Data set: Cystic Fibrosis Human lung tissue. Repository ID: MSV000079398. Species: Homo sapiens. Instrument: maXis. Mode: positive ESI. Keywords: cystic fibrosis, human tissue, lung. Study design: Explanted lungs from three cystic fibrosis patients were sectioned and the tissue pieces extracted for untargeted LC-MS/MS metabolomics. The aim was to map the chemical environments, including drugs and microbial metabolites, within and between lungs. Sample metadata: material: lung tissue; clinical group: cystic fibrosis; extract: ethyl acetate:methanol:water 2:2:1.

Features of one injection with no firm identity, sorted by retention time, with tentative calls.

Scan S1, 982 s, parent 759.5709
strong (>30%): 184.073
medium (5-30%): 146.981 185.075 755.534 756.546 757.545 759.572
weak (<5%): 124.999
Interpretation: Likely the lipid PC 34:2 (C42H80NO8P, [M+H]+). The selected precursor is its M+1 isotope peak. Estimated probability 0.82.

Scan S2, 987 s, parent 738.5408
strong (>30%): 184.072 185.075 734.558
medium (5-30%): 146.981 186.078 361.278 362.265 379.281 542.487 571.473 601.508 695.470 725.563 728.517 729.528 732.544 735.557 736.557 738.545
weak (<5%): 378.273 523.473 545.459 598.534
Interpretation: Ion formula probably C42H77NO7P+. Much of the strong signal is not assigned to this ion.

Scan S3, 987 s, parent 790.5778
strong (>30%): 184.072
medium (5-30%): 146.982 185.075 341.301 571.481 [C34H68O4P+] 649.513 651.534 652.531 728.519 732.555 733.554 [C44H78O6P+ (loss of C2H3NO)] 754.530 755.526 756.550 780.554 782.554 783.582 784.584 786.515 790.576 [C46H81NO7P+ precursor]
weak (<5%): 621.479 [C34H70O7P+] 729.520 [C44H74O6P+ (loss of C2H7NO)]
Interpretation: Ion formula probably C46H81NO7P+. This scan alone may not settle the call. Estimated probability 0.57.

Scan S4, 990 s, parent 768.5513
strong (>30%): 184.072
medium (5-30%): 124.998 146.981 185.075 523.460 549.483 599.493 627.531 [C41H71O4+] 628.544 [C37H75NO4P+] 706.538 707.507 728.515 [C40H75NO8P+ (loss of C3H4)] 732.555 733.557 754.532 [C42H77NO8P+ (loss of CH2)] 756.530
weak (<5%): 186.079 625.495 [C37H70O5P+] 669.427 734.565 755.533 766.562 768.559 [C43H79NO8P+ precursor]
Interpretation: Ion formula probably C43H79NO8P+. Estimated probability 0.59.

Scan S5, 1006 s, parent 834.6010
strong (>30%): 184.073
medium (5-30%): 146.981 185.077 651.537 [C43H71O4+] 830.568 831.574 832.581 834.600 [C48H85NO8P+ precursor]
weak (<5%): 754.528
Interpretation: Likely the lipid PC 40:6 (C48H84NO8P, [M+H]+). Estimated probability 0.80.

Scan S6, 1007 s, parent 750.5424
strong (>30%): 146.982 549.486 [C35H65O4+] 571.464
medium (5-30%): 123.121 135.116 [C10H15+] 184.073 219.207 237.222 [C16H29O+] 239.236 [C16H31O+] 313.280 361.277 364.257 [C18H39NO4P+] 387.285 439.222 [C23H36O6P+] 572.467 609.523 [C41H69O3+] 611.532 695.468 696.454 748.520
weak (<5%): 388.288 390.272 597.489
Interpretation: Ion formula probably C43H77NO7P+. This scan alone may not settle the call. Estimated probability 0.72.

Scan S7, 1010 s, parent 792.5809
strong (>30%): 184.072 792.592 [C46H83NO7P+ precursor]
medium (5-30%): 146.980 164.016 185.077 186.072 542.472 571.464 605.549 [C39H73O4+] 606.546 [C38H72NO4+] 649.510 651.530 652.518 653.554 [C43H73O4+] 654.572 725.563 728.520 729.532 732.552 733.555 [C44H78O6P+ (loss of C2H5NO)] 754.530 755.532 780.545 781.551 782.572 790.543
weak (<5%): 597.481
Interpretation: Tentatively the lipid PC O-38:6 (C46H82NO7P, [M+H]+). This scan alone may not settle the call. Estimated probability 0.56.

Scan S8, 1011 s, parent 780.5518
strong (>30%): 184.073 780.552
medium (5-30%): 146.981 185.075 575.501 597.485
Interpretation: Ion formula probably C42H80NNaO8P+. Estimated probability 0.62.

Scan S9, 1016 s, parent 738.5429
strong (>30%): 184.072 185.077 734.559
medium (5-30%): 125.003 186.079 280.290 361.272 [C23H37O3+] 378.268 523.473 [C33H63O4+] 597.520 [C40H69O3+] 725.562 728.513 729.533 735.560 736.568 738.538 [C42H77NO7P+ precursor]
weak (<5%): 293.289 330.278 [C22H36NO+] 598.526 [C36H73NO3P+] 666.488 [C38H69NO6P+ (loss of C4H8O)] 732.564
Interpretation: Ion formula probably C42H77NO7P+. Class: Glycerophospholipids. Estimated probability 0.69.

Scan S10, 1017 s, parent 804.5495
strong (>30%): 184.072
medium (5-30%): 125.000 146.981 754.533 [C42H77NO8P+ (loss of C4H2)] 780.549 781.545 804.555 [C46H79NO8P+ precursor]
weak (<5%): 194.999 571.476 621.498 622.494 623.497
Interpretation: Likely the lipid PC 38:7 (C46H78NO8P, [M+H]+). Estimated probability 0.88.

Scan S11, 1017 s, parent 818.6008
strong (>30%): 146.980 184.073 754.529
medium (5-30%): 549.480 571.470 [C37H63O4+] 695.459 729.462 755.539 [C46H76O6P+ (loss of C2H9NO)] 758.566 759.575 780.541 781.546 814.557 815.568 818.600 [C48H85NO7P+ precursor]
Interpretation: Likely the lipid PC O-40:7 (C48H84NO7P, [M+H]+). This scan alone may not settle the call. Estimated probability 0.72.

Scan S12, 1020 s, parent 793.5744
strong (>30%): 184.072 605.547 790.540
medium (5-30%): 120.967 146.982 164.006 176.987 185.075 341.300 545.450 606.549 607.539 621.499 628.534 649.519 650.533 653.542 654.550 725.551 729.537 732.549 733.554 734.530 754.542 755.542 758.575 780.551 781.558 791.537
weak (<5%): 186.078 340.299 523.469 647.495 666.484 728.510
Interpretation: Tentatively the lipid PC 34:1;O2 (C42H82NO10P, [M+H]+). The selected precursor is its M+1 isotope peak. Estimated probability 0.58.
